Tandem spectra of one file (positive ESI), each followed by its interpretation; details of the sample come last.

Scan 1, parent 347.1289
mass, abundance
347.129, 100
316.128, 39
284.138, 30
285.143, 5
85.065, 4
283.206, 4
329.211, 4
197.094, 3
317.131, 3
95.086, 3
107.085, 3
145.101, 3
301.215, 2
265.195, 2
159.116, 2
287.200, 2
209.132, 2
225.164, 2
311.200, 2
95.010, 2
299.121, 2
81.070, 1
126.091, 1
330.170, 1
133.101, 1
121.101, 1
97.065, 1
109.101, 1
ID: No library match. No formula scored well. Small ions: 159.116 C12H15+, 145.101 C11H13+, 107.085 C8H11+, 95.086 C7H11+. Retention 247 s.

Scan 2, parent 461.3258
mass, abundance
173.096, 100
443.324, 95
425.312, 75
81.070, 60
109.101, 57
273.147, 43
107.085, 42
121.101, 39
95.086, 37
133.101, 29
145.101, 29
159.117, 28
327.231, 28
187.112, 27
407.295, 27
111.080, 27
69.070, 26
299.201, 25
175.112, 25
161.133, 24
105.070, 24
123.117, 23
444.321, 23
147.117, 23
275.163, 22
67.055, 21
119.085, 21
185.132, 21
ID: Ion formula probably C28H45O5+. Estimated probability 0.54. Retention 258 s.
Peak assignments: 67.055 C5H7+; 69.070 C5H9+; 81.070 C6H9+; 95.086 C7H11+; 105.070 C8H9+; 107.085 C8H11+; 109.101 C8H13+; 111.080 C7H11O+; 119.085 C9H11+; 121.101 C9H13+; 123.117 C9H15+; 133.101 C10H13+; 145.101 C11H13+; 147.117 C11H15+; 159.117 C12H15+; 161.133 C12H17+; 173.096 C12H13O+; 175.112 C12H15O+; 185.132 C14H17+; 187.112 C13H15O+; 275.163 C17H23O3+; 299.201 C20H27O2+; 327.231 C22H31O2+; 407.295 C28H39O2+ (loss of 3 H2O)

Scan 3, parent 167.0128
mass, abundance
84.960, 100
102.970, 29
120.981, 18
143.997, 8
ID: Reads as inorganic or metal-containing ion. Estimated probability 0.80. Retention 250 s.

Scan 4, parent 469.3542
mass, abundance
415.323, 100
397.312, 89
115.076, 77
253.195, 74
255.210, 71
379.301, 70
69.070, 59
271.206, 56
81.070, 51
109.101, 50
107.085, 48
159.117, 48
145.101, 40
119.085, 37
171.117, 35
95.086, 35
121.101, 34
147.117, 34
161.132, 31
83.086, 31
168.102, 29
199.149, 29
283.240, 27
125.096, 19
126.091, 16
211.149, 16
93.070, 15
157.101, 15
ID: Ion C27H49O6+, likely [M+H]+ of C27H48O6; structure open. A better scan would help confirm this. Estimated probability 0.73. Retention 251 s.
Peak assignments: 69.070 C5H9+; 81.070 C6H9+; 83.086 C6H11+; 93.070 C7H9+; 95.086 C7H11+; 107.085 C8H11+; 109.101 C8H13+; 115.076 C6H11O2+; 119.085 C9H11+; 121.101 C9H13+; 125.096 C8H13O+; 145.101 C11H13+; 147.117 C11H15+; 157.101 C12H13+; 159.117 C12H15+; 161.132 C12H17+; 171.117 C13H15+; 199.149 C15H19+; 211.149 C16H19+; 253.195 C19H25+; 255.210 C19H27+; 379.301 C27H39O+ (loss of H10O5); 397.312 C27H41O2+ (loss of H8O4); 415.323 C27H43O3+ (loss of 3 H2O)

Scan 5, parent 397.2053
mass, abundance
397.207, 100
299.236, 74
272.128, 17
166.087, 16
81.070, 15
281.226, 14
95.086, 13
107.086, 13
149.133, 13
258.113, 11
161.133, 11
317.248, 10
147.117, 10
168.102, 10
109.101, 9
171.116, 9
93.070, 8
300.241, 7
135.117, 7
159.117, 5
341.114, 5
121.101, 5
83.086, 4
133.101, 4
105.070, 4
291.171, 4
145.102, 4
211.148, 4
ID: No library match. No formula scored well. Precursor loses SO3 to 317.248. Small ions: 171.116 C13H15+, 168.102 C9H14NO2+, 166.087 C9H12NO2+, 161.133 C12H17+, 159.117 C12H15+, 149.133 C11H17+, 147.117 C11H15+, 145.102 C11H13+, 135.117 C10H15+, 133.101 C10H13+, 121.101 C9H13+, 109.101 C8H13+, 107.086 C8H11+, 105.070 C8H9+, 95.086 C7H11+, 93.070 C7H9+, 83.086 C6H11+, 81.070 C6H9+. Retention 245 s.

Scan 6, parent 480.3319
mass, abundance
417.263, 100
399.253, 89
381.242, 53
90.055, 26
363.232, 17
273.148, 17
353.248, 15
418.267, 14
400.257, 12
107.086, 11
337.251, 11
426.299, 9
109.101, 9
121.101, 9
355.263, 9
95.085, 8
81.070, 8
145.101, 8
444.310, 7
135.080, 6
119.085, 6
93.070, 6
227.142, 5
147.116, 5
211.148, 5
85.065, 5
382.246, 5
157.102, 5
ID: Ion formula probably C27H46NO6+. Estimated probability 0.84. Retention 253 s.
Peak assignments: 81.070 C6H9+; 85.065 C5H9O+; 93.070 C7H9+; 95.085 C7H11+; 107.086 C8H11+; 109.101 C8H13+; 119.085 C9H11+; 121.101 C9H13+; 135.080 C9H11O+; 145.101 C11H13+; 147.116 C11H15+; 157.102 C12H13+; 211.148 C16H19+; 227.142 C16H19O+; 353.248 C24H33O2+; 355.263 C24H35O2+; 363.232 C25H31O2+; 381.242 C25H33O3+ (loss of C2H13NO3); 399.253 C25H35O4+ (loss of C2H11NO2); 417.263 C25H37O5+ (loss of C2H9NO); 426.299 C27H40NO3+ (loss of 3 H2O); 444.310 C27H42NO4+ (loss of 2 H2O)

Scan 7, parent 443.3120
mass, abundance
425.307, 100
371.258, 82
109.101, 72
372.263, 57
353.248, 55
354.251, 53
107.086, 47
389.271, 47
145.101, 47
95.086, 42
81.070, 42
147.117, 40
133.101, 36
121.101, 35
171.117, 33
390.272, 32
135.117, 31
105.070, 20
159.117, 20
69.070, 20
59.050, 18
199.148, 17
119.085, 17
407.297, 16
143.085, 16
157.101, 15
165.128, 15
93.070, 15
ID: Ion C26H44NaO4+, likely [M+Na]+ of C26H44O4; structure open. Estimated probability 0.72. Retention 256 s.
Peak assignments: 59.050 C3H7O+; 69.070 C5H9+; 81.070 C6H9+; 93.070 C7H9+; 95.086 C7H11+; 105.070 C8H9+; 107.086 C8H11+; 109.101 C8H13+; 119.085 C9H11+; 121.101 C9H13+; 133.101 C10H13+; 135.117 C10H15+; 143.085 C11H11+; 145.101 C11H13+; 147.117 C11H15+; 157.101 C12H13+; 159.117 C12H15+; 165.128 C11H17O+; 171.117 C13H15+; 199.148 C15H19+; 372.263 C22H37NaO3+•
Ranked candidates for C26H44O4 [M+Na]+: Obeticholic acid, CCC1C(O)C2C3CCC(C(C)CCC(=O)O)C3(C)CCC2C2(C)CCC(O)CC12: 0.07; CC(CCCC(C)(C)O)C1CCC2C(=CC=C3CC(O)C(O)C(O)C3)CCCC21C: 0.07; CCOC(=O)CCC(C)C1CCC2C3CCC4CC(O)CCC4(C)C3CC(O)C12C: 0.05; not listed: 0.81

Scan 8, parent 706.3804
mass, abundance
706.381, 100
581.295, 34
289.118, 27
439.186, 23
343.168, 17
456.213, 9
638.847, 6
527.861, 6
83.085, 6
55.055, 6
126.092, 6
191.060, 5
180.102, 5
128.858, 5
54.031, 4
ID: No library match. No formula scored well. Small ions: 126.092 C7H12NO+, 83.085 C6H11+, 55.055 C4H7+. Retention 249 s.

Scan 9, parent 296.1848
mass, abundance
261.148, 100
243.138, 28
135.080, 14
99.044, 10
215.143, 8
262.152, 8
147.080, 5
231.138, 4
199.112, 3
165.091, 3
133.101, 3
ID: Ion formula probably C16H26NO4+. Estimated probability 0.52. Retention 256 s.
Peak assignments: 99.044 C5H7O2+; 135.080 C9H11O+; 147.080 C10H11O+; 215.143 C15H19O+ (loss of CH7NO3); 243.138 C16H19O2+ (loss of 2 H2O + NH3); 261.148 C16H21O3+ (loss of H2O + NH3)

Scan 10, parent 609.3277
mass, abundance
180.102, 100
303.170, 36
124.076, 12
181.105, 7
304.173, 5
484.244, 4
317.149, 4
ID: Ion C33H45N4O7+, likely [M+H]+ of C33H44N4O7; structure open. Class: Tetrapyrroles and derivatives. Estimated probability 0.87. Retention 250 s.
Peak assignments: 124.076 C7H10NO+; 180.102 C10H14NO2+; 303.170 C17H23N2O3+; 317.149 C17H21N2O4+; 484.244 C26H34N3O6+
Ranked candidates for C33H44N4O7 [M+H]+: CCC1=C(C)C(Cc2[nH]c(Cc3[nH]c(CC4NC(=O)C(C)=C4CCO)c(C)c3CCC(=O)O)c(CCC(=O)O)c2C)NC1=O: 0.30; CC=C1C(=O)NC(Cc2[nH]c(Cc3[nH]c(=CC4NC(=O)C(C)C4CC)c(=CO)c3CCC(=O)O)c(CCC(=O)O)c2C)C1C: 0.04; CCC1C(=O)NC(Cc2[nH]c(Cc3[nH]c(C=C4NC(=O)C(C)C4CC)c(C)c3CCC(=O)O)c(CCC(=O)O)c2C)C1=CO: 0.04; not listed: 0.62

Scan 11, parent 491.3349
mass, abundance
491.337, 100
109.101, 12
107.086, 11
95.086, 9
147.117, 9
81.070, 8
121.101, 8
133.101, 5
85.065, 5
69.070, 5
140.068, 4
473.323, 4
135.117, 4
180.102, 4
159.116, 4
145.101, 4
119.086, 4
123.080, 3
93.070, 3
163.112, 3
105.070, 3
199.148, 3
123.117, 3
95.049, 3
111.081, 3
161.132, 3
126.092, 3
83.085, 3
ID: Ion formula probably C27H48NaO6+. Estimated probability 0.50. Retention 251 s.
Peak assignments: 69.070 C5H9+; 81.070 C6H9+; 83.085 C6H11+; 85.065 C5H9O+; 93.070 C7H9+; 95.049 C6H7O+; 95.086 C7H11+; 105.070 C8H9+; 107.086 C8H11+; 109.101 C8H13+; 111.081 C7H11O+; 119.086 C9H11+; 121.101 C9H13+; 123.080 C8H11O+; 123.117 C9H15+; 133.101 C10H13+; 135.117 C10H15+; 145.101 C11H13+; 147.117 C11H15+; 159.116 C12H15+; 161.132 C12H17+; 163.112 C11H15O+; 199.148 C15H19+; 473.323 C27H46NaO5+ (loss of H2O); 491.337 C27H48NaO6+ precursor

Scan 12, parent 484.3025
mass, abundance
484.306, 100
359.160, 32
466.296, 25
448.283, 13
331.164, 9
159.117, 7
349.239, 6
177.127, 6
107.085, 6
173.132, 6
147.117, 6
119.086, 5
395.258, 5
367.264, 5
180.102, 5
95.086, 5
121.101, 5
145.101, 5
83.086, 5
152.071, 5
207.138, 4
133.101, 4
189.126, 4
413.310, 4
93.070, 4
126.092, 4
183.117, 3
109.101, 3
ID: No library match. No formula scored well. Precursor loses 2 H2O to 448.283. Small ions: 173.132 C13H17+, 159.117 C12H15+, 152.071 C8H10NO2+, 147.117 C11H15+, 145.101 C11H13+, 133.101 C10H13+, 126.092 C7H12NO+, 121.101 C9H13+, 119.086 C9H11+, 109.101 C8H13+, 107.085 C8H11+, 95.086 C7H11+, 93.070 C7H9+, 83.086 C6H11+. Retention 245 s.

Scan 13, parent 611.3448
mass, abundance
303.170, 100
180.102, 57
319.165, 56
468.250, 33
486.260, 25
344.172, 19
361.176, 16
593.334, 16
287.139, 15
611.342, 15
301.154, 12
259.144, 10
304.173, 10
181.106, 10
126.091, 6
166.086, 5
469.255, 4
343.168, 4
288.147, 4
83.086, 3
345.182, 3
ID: Ion C33H47N4O7+, likely [M+H]+ of C33H46N4O7; structure open. Class: Tetrapyrroles and derivatives. Estimated probability 0.88. Retention 246 s.
Peak assignments: 126.091 C7H12NO+; 166.086 C9H12NO2+; 180.102 C10H14NO2+; 259.144 C15H19N2O2+; 287.139 C16H19N2O3+; 301.154 C17H21N2O3+; 303.170 C17H23N2O3+; 319.165 C17H23N2O4+; 344.172 C16H26NO7+; 361.176 C19H25N2O5+; 468.250 C26H34N3O5+; 486.260 C26H36N3O6+; 593.334 C33H45N4O6+ (loss of H2O); 611.342 C33H47N4O7+ precursor

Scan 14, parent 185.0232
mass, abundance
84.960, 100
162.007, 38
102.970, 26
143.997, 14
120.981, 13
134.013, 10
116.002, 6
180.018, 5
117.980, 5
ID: Likely calcium adduct ion: CaC5H9N2O3+. Estimated probability 0.93. Retention 247 s.

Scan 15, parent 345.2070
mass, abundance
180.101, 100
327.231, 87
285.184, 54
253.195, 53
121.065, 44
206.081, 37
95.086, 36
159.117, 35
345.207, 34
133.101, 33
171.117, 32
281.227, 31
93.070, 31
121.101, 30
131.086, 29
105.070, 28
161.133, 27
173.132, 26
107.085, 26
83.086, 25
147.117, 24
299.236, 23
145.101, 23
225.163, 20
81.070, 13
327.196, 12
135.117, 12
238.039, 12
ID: Composition C21H29O4+; not identified further. Possibly formed in the source. Estimated probability 0.95. Retention 251 s.
Peak assignments: 81.070 C6H9+; 83.086 C6H11+; 93.070 C7H9+; 95.086 C7H11+; 105.070 C8H9+; 107.085 C8H11+; 121.065 C8H9O+; 121.101 C9H13+; 131.086 C10H11+; 133.101 C10H13+; 135.117 C10H15+; 145.101 C11H13+; 147.117 C11H15+; 159.117 C12H15+; 161.133 C12H17+; 171.117 C13H15+; 173.132 C13H17+; 225.163 C17H21+; 253.195 C19H25+ (loss of C2H4O4); 285.184 C19H25O2+ (loss of C2H4O2); 327.196 C21H27O3+ (loss of H2O); 345.207 C21H29O4+ precursor

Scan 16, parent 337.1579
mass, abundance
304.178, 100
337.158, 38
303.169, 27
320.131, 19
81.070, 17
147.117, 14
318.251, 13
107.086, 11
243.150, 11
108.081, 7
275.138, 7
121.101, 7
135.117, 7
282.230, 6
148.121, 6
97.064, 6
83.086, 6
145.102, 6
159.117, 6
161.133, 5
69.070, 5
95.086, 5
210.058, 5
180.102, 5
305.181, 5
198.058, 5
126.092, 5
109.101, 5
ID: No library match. Formula candidates: C17H25N2O3S+ (91% of fragment height). Top candidate: [M+H]+ of C17H24N2O3S. Assuming C17H25N2O3S+: assigned ions: 320.131 C17H22NO3S+, 303.169 C17H23N2O3+, 275.138 C15H19N2O3+, 243.150 C15H19N2O+, 210.058 C10H12NO2S+, 198.058 C9H12NO2S+, 180.102 C10H14NO2+, 161.133 C12H17+, 159.117 C12H15+, 147.117 C11H15+, 145.102 C11H13+, 135.117 C10H15+, 126.092 C7H12NO+, 121.101 C9H13+, 109.101 C8H13+, 108.081 C7H10N+, 107.086 C8H11+, 97.064 C6H9O+, 95.086 C7H11+, 83.086 C6H11+, 81.070 C6H9+, 69.070 C5H9+. Precursor loses NH3 to 320.131. Retention 252 s.

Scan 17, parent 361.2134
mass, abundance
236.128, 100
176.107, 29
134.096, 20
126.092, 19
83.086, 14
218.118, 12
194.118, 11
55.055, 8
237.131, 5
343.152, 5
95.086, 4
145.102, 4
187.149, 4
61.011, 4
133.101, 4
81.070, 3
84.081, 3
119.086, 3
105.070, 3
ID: Ion formula probably C20H29N2O4+. A better scan would help confirm this. Estimated probability 0.74. Retention 245 s.
Peak assignments: 55.055 C4H7+; 83.086 C6H11+; 126.092 C7H12NO+; 134.096 C9H12N+; 176.107 C11H14NO+; 194.118 C11H16NO2+; 218.118 C13H16NO2+; 236.128 C13H18NO3+

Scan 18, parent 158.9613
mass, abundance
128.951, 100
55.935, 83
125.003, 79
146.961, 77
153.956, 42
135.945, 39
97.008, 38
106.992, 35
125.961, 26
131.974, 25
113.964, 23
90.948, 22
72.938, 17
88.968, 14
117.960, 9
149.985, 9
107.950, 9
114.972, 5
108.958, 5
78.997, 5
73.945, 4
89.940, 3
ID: Reads as inorganic or metal-containing ion. Estimated probability 0.80. Retention 250 s.

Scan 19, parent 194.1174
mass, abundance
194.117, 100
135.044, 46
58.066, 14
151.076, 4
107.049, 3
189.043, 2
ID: Tentatively (4-carboxyphenyl)methyl-trimethylazanium, C[N+](C)(C)Cc1ccc(C(=O)O)cc1 (C11H16NO2, [M]+). Estimated probability 0.56. Retention 254 s.
Peak assignments: 58.066 C3H8N+; 107.049 C7H7O+ (loss of C4H9NO); 135.044 C8H7O2+ (loss of C3H9N); 151.076 C9H11O2+ (loss of C2H5N); 194.117 C11H16NO2+ precursor
Ranked candidates for C11H16NO2 [M]+: (4-carboxyphenyl)methyl-trimethylazanium, C[N+](C)(C)Cc1ccc(C(=O)O)cc1: 0.56; (3-carboxyphenyl)methyl-trimethylazanium, C[N+](C)(C)Cc1cccc(C(=O)O)c1: 0.06; not listed: 0.38

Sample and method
Organism or sample type: Rattus norvegicus
Acquired on: maXis
Study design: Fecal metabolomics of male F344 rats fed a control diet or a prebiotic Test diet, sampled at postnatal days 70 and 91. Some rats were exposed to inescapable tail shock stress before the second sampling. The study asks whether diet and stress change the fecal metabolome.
Material: feces
Method: C18 reverse-phase LC-MS/MS, positive polarity
Data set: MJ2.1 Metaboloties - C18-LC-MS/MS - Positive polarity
Tags: MJ2.1 metabolites
